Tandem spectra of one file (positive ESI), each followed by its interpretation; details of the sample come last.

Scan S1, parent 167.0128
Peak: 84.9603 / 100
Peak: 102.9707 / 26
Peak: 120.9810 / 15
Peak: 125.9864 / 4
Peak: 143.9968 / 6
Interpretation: Reads as inorganic or metal-containing ion. It comes off at 507 s.

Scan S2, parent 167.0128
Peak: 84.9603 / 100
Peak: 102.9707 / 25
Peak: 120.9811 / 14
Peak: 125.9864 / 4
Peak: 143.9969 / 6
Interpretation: Reads as inorganic or metal-containing ion. It comes off at 555 s.

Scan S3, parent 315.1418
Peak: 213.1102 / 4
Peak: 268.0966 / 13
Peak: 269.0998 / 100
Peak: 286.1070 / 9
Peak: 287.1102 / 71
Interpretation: Precursor loses C2H6O to 269.0998. Tentative formulas, best first: C13H24NaO7+ (77% of fragment height). It comes off at 570 s.

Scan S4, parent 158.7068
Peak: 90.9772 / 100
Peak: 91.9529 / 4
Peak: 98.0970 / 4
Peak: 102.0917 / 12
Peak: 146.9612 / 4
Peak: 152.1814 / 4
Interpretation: Reads as inorganic or metal-containing ion. It comes off at 574 s.

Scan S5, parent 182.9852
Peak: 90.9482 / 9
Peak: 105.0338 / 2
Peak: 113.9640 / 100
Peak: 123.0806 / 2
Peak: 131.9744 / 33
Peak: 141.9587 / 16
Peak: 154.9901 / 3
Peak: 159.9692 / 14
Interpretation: Reads as inorganic or metal-containing ion. It comes off at 577 s.

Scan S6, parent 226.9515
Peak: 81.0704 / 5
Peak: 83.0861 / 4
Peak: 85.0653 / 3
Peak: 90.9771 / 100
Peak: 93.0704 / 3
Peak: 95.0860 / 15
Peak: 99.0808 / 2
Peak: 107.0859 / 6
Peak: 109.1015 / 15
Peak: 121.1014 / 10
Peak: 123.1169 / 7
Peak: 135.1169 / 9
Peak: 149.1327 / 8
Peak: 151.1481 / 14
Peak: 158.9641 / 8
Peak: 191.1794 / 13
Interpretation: Probably not a sample metabolite as such: salt cluster ion, C3H3O6Na4+. It comes off at 582 s.

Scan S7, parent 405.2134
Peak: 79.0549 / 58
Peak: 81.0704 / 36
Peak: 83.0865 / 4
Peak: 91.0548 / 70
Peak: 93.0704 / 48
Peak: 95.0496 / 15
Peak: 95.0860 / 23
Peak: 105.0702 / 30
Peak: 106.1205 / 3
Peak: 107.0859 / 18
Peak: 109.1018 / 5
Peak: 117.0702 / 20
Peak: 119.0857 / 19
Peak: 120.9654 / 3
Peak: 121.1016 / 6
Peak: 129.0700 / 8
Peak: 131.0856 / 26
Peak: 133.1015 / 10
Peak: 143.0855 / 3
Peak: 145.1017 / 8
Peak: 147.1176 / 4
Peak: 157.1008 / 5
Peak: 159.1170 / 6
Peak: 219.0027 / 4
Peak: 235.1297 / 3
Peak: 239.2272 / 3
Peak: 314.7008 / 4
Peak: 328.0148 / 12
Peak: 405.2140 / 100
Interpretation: Tentative composition C20H29N4O5+. This spectrum alone may not be enough to confirm it. It comes off at 606 s.
Peak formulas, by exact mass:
- m/z 79.0549 C6H7+
- m/z 81.0704 C6H9+
- m/z 83.0865 C6H11+
- m/z 91.0548 C7H7+
- m/z 93.0704 C7H9+
- m/z 95.0496 C6H7O+
- m/z 95.0860 C7H11+
- m/z 105.0702 C8H9+
- m/z 107.0859 C8H11+
- m/z 109.1018 C8H13+
- m/z 117.0702 C9H9+
- m/z 119.0857 C9H11+
- m/z 121.1016 C9H13+
- m/z 129.0700 C10H9+
- m/z 131.0856 C10H11+
- m/z 133.1015 C10H13+
- m/z 143.0855 C11H11+
- m/z 145.1017 C11H13+
- m/z 147.1176 C11H15+
- m/z 157.1008 C12H13+
- m/z 159.1170 C12H15+
- m/z 405.2140 C20H29N4O5+ precursor

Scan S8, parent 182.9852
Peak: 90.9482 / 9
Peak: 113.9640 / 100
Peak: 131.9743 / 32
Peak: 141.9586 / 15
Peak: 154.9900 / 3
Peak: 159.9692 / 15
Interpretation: Reads as inorganic or metal-containing ion. It comes off at 609 s.

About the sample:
MS platform: Q Exactive
This injection: run type: pooled QC
Study: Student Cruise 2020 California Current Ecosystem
Keywords: DOM, Ocean, CCE
Accession: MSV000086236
